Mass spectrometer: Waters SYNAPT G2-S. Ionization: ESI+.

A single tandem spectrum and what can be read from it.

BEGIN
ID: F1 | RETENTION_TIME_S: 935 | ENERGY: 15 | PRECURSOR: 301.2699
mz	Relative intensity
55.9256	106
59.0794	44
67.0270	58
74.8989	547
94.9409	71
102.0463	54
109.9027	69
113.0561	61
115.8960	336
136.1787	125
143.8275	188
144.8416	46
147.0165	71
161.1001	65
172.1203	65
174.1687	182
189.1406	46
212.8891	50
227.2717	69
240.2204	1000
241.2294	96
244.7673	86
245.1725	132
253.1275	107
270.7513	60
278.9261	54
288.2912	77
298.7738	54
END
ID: No formula scored well. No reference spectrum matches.
